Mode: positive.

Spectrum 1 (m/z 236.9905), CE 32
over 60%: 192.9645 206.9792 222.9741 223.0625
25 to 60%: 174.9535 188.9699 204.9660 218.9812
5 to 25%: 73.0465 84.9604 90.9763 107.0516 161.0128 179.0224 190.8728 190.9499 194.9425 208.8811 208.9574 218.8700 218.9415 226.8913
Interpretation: Reads as inorganic or metal-containing ion. (p = 0.80) The spectrum may be mixed. RT 0.3 min.

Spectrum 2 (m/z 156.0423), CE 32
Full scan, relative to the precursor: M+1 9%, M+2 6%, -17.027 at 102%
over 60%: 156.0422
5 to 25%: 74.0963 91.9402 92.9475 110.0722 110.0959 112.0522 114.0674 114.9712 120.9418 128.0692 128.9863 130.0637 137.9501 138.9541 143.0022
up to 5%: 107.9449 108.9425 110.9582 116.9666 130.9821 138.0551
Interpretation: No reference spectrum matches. No confident formula. Neutral losses: CO2 to 112.0522. RT 0.3 min.

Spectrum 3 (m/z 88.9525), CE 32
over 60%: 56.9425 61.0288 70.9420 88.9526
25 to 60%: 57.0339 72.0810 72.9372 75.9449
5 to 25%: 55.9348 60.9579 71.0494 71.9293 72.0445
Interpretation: Reads as inorganic or metal-containing ion. A better scan would help confirm this. (p = 0.78) The spectrum may be mixed. RT 0.3 min.

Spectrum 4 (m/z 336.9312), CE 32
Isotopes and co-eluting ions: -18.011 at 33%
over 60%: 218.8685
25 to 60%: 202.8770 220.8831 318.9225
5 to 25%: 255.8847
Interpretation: Reads as inorganic or metal-containing ion. (p = 0.80). RT 0.3 min.

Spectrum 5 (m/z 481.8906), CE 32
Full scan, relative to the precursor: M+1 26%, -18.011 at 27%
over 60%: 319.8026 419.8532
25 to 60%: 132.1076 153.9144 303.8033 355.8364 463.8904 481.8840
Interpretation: Reads as inorganic or metal-containing ion. (p = 0.80). RT 0.4 min.

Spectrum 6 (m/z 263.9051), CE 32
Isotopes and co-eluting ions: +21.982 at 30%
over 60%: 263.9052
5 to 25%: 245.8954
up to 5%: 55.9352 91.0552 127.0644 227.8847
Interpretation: Reads as inorganic or metal-containing ion. (p = 0.65). RT 0.4 min.

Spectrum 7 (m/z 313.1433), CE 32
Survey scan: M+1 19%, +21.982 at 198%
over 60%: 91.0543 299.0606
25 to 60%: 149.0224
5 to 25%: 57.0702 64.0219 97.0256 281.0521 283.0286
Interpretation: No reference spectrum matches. No confident formula. Fragments with one fitting formula: 91.0543 C7H7+, 57.0702 C4H9+. Commonly read as 91.0543 (benzyl or tropylium), though other structures fit. RT 0.4 min.

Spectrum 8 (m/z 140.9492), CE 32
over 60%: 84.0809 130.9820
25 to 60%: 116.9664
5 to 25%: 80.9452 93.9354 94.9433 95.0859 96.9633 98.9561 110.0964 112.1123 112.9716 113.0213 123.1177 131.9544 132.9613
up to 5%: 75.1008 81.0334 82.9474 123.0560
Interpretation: Reads as inorganic or metal-containing ion. A better scan would help confirm this. (p = 0.78) The spectrum may be mixed. RT 0.4 min.

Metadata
Organism or sample type: Homo sapiens
MS platform: Thermo Q Exactive HF-X Orbitrap
Study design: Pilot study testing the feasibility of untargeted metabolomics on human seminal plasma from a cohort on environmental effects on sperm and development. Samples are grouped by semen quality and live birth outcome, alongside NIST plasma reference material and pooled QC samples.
Birth outcome: Not-live birth
Clinical group: low semen quality
Material: seminal plasma
Run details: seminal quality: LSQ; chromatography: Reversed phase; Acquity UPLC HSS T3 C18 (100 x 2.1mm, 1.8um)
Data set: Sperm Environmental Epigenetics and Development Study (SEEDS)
